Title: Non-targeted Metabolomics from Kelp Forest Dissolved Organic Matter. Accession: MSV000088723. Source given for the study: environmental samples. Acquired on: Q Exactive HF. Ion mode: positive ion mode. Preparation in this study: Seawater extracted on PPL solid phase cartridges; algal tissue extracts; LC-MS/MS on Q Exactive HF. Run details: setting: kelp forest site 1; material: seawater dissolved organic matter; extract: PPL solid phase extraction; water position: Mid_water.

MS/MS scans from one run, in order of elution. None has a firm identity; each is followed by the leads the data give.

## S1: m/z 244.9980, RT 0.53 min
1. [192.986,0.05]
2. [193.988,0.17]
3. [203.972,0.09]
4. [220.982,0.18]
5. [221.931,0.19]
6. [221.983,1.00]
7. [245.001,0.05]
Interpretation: Reads as inorganic or metal-containing ion.

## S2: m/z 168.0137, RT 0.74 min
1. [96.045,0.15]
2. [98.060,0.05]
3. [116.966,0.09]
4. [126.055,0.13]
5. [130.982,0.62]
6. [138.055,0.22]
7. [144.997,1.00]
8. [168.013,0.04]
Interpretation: Reads as inorganic or metal-containing ion. A better scan would help confirm this.

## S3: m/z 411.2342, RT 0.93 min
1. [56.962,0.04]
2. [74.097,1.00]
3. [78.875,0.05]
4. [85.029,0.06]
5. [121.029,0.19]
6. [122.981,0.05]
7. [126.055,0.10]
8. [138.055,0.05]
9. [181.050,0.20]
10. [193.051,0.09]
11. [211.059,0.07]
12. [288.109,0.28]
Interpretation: Low-mass fragments fit 126.055 C6H8NO2+, 85.029 C4H5O2+.

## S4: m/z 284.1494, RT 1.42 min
1. [70.066,0.07] C4H8N+
2. [82.037,0.04]
3. [83.049,0.04] C5H7O+
4. [89.060,0.04] C4H9O2+
5. [110.060,0.04] C6H8NO+
6. [116.950,0.04]
7. [134.060,0.13] C8H8NO+
8. [136.076,0.07] C8H10NO+
9. [138.055,0.06] C7H8NO2+
10. [178.086,0.39] C10H12NO2+
11. [192.101,0.06]
12. [210.113,0.12] C11H16NO3+ (loss of C3H6O2)
13. [211.120,0.06] C11H17NO3+•
14. [220.131,0.14]
15. [224.090,0.05]
16. [224.128,0.06] C12H18NO3+ (loss of C2H4O2)
17. [252.124,0.06] C13H18NO4+ (loss of CH4O)
18. [266.141,0.06]
19. [266.174,0.10]
20. [267.999,0.05]
21. [269.978,0.26]
22. [284.150,1.00] precursor
Interpretation: Ion formula probably C14H22NO5+.

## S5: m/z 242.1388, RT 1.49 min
1. [102.056,0.11] C4H8NO2+
2. [108.081,0.13] C7H10N+
3. [122.097,0.11] C8H12N+
4. [124.076,0.09] C7H10NO+
5. [126.066,0.09]
6. [136.076,0.29] C8H10NO+
7. [150.091,0.46] C9H12NO+ (loss of C3H8O3)
8. [156.088,0.10]
9. [156.102,0.14] C8H14NO2+ (loss of C4H6O2)
10. [164.107,0.25] C10H14NO+ (loss of C2H6O3)
11. [168.102,0.12] C9H14NO2+ (loss of C3H6O2)
12. [168.139,0.16] C10H18NO+ (loss of C2H2O3)
13. [172.975,0.14]
14. [178.087,0.13] C10H12NO2+ (loss of C2H8O2)
15. [182.081,0.17] C9H12NO3+ (loss of C3H8O)
16. [182.117,0.38] C10H16NO2+ (loss of C2H4O2)
17. [190.986,0.48]
18. [191.913,0.09]
19. [192.103,0.09]
20. [192.965,0.21]
21. [196.117,0.12]
22. [196.134,0.29] C11H18NO2+ (loss of CH2O2)
23. [210.111,0.38]
24. [210.150,0.23]
25. [221.185,0.15]
26. [224.129,0.67] C12H18NO3+ (loss of H2O)
27. [224.164,0.37]
28. [242.140,1.00] precursor
Interpretation: Ion C12H20NO4+, likely [M+H]+ of C12H19NO4; structure open.

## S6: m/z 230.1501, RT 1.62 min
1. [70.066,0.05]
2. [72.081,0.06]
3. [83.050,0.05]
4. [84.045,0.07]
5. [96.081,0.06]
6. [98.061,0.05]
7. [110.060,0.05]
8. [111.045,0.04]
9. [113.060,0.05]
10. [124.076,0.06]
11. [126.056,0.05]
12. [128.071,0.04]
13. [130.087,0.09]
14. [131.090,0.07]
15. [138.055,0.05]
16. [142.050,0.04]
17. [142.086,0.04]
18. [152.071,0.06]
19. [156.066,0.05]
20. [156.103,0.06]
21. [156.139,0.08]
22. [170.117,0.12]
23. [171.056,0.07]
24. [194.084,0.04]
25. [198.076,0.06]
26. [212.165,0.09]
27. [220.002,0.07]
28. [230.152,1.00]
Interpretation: Low-mass fragments fit 170.117 C9H16NO2+, 156.103 C8H14NO2+, 156.066 C7H10NO3+, 142.086 C7H12NO2+, 142.050 C6H8NO3+, 130.087 C6H12NO2+, 128.071 C6H10NO2+, 126.056 C6H8NO2+, 113.060 C6H9O2+, 110.060 C6H8NO+, 98.061 C5H8NO+, 96.081 C6H10N+, 83.050 C5H7O+.

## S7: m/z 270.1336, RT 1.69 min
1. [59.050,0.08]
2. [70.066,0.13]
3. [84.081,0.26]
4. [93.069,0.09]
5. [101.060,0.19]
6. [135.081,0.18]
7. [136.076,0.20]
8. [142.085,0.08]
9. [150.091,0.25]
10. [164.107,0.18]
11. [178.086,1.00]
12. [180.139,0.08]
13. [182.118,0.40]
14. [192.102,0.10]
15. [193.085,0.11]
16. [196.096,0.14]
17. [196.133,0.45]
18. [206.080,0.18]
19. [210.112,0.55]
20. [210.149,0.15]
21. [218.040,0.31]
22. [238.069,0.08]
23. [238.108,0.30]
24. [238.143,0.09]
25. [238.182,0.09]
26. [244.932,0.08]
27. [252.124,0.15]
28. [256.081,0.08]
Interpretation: Losses from the precursor: H2O to 252.124, CH4O to 238.108, C2H4O2 to 210.112, C2H2O3 to 196.133. Low-mass fragments fit 164.107 C10H14NO+, 136.076 C8H10NO+, 135.081 C9H11O+, 101.060 C5H9O2+, 84.081 C5H10N+, 70.066 C4H8N+. Possible markers: 136.076 (tyrosine immonium), 84.081 (lysine or pipecolate immonium).

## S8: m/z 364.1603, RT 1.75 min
1. [60.045,0.31] C2H6NO+
2. [69.034,0.14] C4H5O+
3. [71.050,0.17] C4H7O+
4. [74.097,0.24] C4H12N+
5. [83.050,0.22] C5H7O+
6. [85.029,0.27] C4H5O2+
7. [96.045,0.28] C5H6NO+
8. [97.029,0.20] C5H5O2+
9. [98.061,0.17] C5H8NO+
10. [99.045,0.40] C5H7O2+
11. [101.060,0.14] C5H9O2+
12. [110.061,0.13] C6H8NO+
13. [111.045,0.17] C6H7O2+
14. [126.055,0.41] C6H8NO2+
15. [127.039,0.15] C6H7O3+
16. [138.055,0.48] C7H8NO2+
17. [140.071,0.13] C7H10NO2+
18. [182.081,0.11] C9H12NO3+
19. [186.076,0.15] C8H12NO4+
20. [194.081,0.11] C10H12NO3+
21. [195.065,1.00] C10H11O4+
22. [204.086,0.20] C8H14NO5+
23. [218.103,0.11] C9H16NO5+
24. [218.159,0.18]
25. [218.184,0.18]
26. [225.076,0.29]
27. [302.122,0.16]
28. [332.187,0.39]
Interpretation: Ion C15H26NO9+, likely [M+H]+ of C15H25NO9; structure open.
Ranked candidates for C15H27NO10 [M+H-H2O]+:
COC1OC(CO)C(OC2OC(C)C(O)C(O)C2O)C(O)C1NC(C)=O (0.06)
alpha-Fucp-(1->3)-GlcpNAcOMe, COC1OC(CO)C(O)C(OC2OC(C)C(O)C(O)C2O)C1NC(C)=O (0.04)
something else (0.90)

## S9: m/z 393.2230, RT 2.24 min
1. [57.071,0.11] C4H9+
2. [70.066,0.05] C4H8N+
3. [74.097,1.00] C4H12N+
4. [84.045,0.06] C4H6NO+
5. [98.061,0.05] C5H8NO+
6. [116.071,0.06] C5H10NO2+
7. [121.065,0.04] C8H9O+
8. [126.055,0.15] C6H8NO2+
9. [138.055,0.51] C7H8NO2+
10. [144.066,0.16] C6H10NO3+
11. [166.050,0.06] C8H8NO3+
12. [168.065,0.09] C8H10NO3+
13. [176.092,0.05] C7H14NO4+
14. [218.057,0.18]
15. [218.075,0.06]
16. [226.072,0.05]
17. [301.112,0.04]
18. [303.325,0.06]
19. [375.112,0.08]
20. [375.158,0.06]
Interpretation: Ion formula probably C17H33N2O8+.

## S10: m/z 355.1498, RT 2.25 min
1. [69.034,0.42] C4H5O+
2. [70.066,0.43] C4H8N+
3. [74.097,1.00] C4H12N+
4. [91.058,0.48]
5. [97.066,0.39] C6H9O+
6. [99.044,0.54] C5H7O2+
7. [110.060,0.38] C6H8NO+
8. [123.081,0.39] C8H11O+
9. [124.076,0.46] C7H10NO+
10. [135.044,0.44] C8H7O2+
11. [136.076,0.61] C8H10NO+
12. [152.071,0.65] C8H10NO2+
13. [175.075,0.64] C11H11O2+
14. [192.102,0.40] C11H14NO2+
15. [209.093,0.42]
16. [218.082,0.49] C12H12NO3+
17. [219.238,0.92]
18. [219.260,0.39]
19. [231.064,0.50]
20. [285.010,0.52]
21. [291.087,0.41] C15H15O6+ (loss of CH8N2O)
22. [303.321,0.45]
23. [319.123,0.42]
24. [323.126,0.41]
25. [323.163,0.53]
26. [337.136,0.50]
27. [337.179,0.67]
28. [338.124,0.49] C16H20NO7+ (loss of NH3)
Interpretation: Ion formula probably C16H23N2O7+.

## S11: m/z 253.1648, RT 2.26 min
1. [59.050,0.20] C3H7O+
2. [87.044,0.05] C4H7O2+
3. [89.060,1.00] C4H9O2+
4. [103.076,0.05] C5H11O2+
5. [107.086,0.05] C8H11+
6. [119.086,0.06] C9H11+
7. [133.086,0.22] C6H13O3+
8. [135.080,0.05] C9H11O+
9. [136.076,0.04]
10. [147.080,0.05]
11. [164.107,0.04]
12. [165.054,0.05]
13. [165.103,0.05]
14. [175.124,0.05]
15. [193.099,0.15]
16. [203.084,0.04]
17. [203.118,0.07]
18. [208.097,0.05]
19. [221.057,0.06]
20. [221.092,0.14]
21. [221.129,0.05]
22. [235.112,0.06]
23. [235.145,0.08]
Interpretation: Ion C11H25O6+, likely [M+H]+ of C11H24O6; structure open.
Ranked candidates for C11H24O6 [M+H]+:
2,5,8,11,14-Pentaoxahexadecan-16-ol, COCCOCCOCCOCCOCCO (0.13)
COCCOCCOCOCCOCCOC (0.05)
something else (0.82)

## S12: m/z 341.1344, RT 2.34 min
1. [70.066,0.73] C4H8N+
2. [74.097,0.77] C4H12N+
3. [83.050,0.50] C5H7O+
4. [88.039,0.44] C3H6NO2+
5. [105.070,0.44] C8H9+
6. [110.060,0.45] C6H8NO+
7. [111.044,0.68] C6H7O2+
8. [113.060,0.44] C6H9O2+
9. [119.085,0.43] C9H11+
10. [124.076,0.47] C7H10NO+
11. [125.059,0.45] C7H9O2+
12. [135.080,0.57] C9H11O+
13. [147.080,0.50] C10H11O+
14. [161.060,0.42] C10H9O2+
15. [173.095,0.45]
16. [187.075,0.46] C12H11O2+
17. [189.091,0.57] C12H13O2+
18. [203.070,0.60] C12H11O3+
19. [219.747,0.82]
20. [263.055,0.51] C13H11O6+ (loss of C2H10N2O)
21. [267.136,0.47]
22. [281.115,0.51]
23. [281.150,0.55]
24. [291.135,0.45]
25. [309.106,0.50]
26. [309.144,0.76]
27. [323.123,1.00]
28. [323.163,0.55]
Interpretation: Ion formula probably C15H21N2O7+.

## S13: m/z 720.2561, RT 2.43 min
1. [56.062,0.05]
2. [85.029,0.10] C4H5O2+
3. [95.013,0.07] C5H3O2+
4. [111.044,0.07] C6H7O2+
5. [126.055,0.07]
6. [127.039,0.58] C6H7O3+
7. [129.054,0.07] C6H9O3+
8. [139.039,0.12] C7H7O3+
9. [155.034,0.29] C7H7O4+
10. [157.049,0.06] C7H9O4+
11. [169.049,0.30] C8H9O4+
12. [171.067,0.11]
13. [181.049,0.06] C9H9O4+
14. [197.045,1.00] C9H9O5+
15. [199.060,0.12] C9H11O5+
16. [201.039,0.07] C8H9O6+
17. [217.072,0.18] C9H13O6+
18. [231.087,0.14] C10H15O6+
19. [369.932,0.05]
Interpretation: Ion C27H46NO21+, likely [M+NH4]+ of C27H42O21; structure open.

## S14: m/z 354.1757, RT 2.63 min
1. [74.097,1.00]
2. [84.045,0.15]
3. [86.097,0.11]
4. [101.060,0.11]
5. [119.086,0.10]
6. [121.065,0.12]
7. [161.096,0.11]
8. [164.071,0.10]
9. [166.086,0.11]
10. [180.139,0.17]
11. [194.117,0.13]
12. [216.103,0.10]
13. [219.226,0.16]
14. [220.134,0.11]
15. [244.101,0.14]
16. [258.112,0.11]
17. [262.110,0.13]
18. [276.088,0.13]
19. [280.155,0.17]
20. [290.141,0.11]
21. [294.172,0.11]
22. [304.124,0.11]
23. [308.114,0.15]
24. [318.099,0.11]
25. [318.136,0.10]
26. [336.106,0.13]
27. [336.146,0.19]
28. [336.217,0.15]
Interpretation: Low-mass fragments fit 121.065 C8H9O+, 119.086 C9H11+, 101.060 C5H9O2+, 86.097 C5H12N+, 74.097 C4H12N+. Formula candidates: C14H28NO9+, score 0.23.

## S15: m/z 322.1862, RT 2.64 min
1. [57.071,0.08] C4H9+
2. [74.097,1.00] C4H12N+
Interpretation: Ion formula probably C14H28NO7+. This ion alone may not settle the call.

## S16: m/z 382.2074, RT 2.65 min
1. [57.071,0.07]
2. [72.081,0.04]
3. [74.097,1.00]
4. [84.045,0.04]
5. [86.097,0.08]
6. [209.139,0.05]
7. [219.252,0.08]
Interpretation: Formula candidates: C16H32NO9+, score 0.63. Under C16H32NO9+: assigned ions: 209.139 C9H21O5+, 57.071 C4H9+.

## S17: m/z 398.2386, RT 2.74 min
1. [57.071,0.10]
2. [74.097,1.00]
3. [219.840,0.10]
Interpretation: Low-mass fragments fit 74.097 C4H12N+. Formula candidates: C17H36NO9+, score 0.39.

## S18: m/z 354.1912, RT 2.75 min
1. [57.071,0.07] C4H9+
2. [69.070,0.07] C5H9+
3. [70.066,0.10] C4H8N+
4. [74.097,0.65] C4H12N+
5. [84.081,0.06] C5H10N+
6. [102.055,0.07] C4H8NO2+
7. [126.055,0.07] C6H8NO2+
8. [194.118,0.07] C11H16NO2+
9. [200.072,0.06]
10. [206.118,0.06] C12H16NO2+
11. [216.104,0.07]
12. [220.751,0.08]
13. [234.114,0.07]
14. [258.075,0.06]
15. [266.139,0.09] C14H20NO4+ (loss of C4H8O2)
16. [276.089,0.09]
17. [276.125,0.09]
18. [280.155,0.10] C15H22NO4+ (loss of C3H6O2)
19. [290.104,0.13]
20. [290.136,0.07]
21. [304.119,0.07]
22. [308.115,0.08]
23. [318.137,0.07]
24. [322.092,0.08]
25. [336.106,0.07]
26. [336.183,0.09]
27. [336.219,0.09]
28. [354.191,1.00] precursor
Interpretation: Ion C18H28NO6+, likely [M+H]+ of C18H27NO6; structure open.

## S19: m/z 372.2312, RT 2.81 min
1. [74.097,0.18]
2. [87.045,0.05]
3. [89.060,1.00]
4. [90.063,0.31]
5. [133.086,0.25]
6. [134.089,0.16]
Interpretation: Tentatively Octaethylene glycol, OCCOCCOCCOCCOCCOCCOCCOCCO (C16H34O9, [M+H]+). The selected precursor is its M+1 isotope peak.
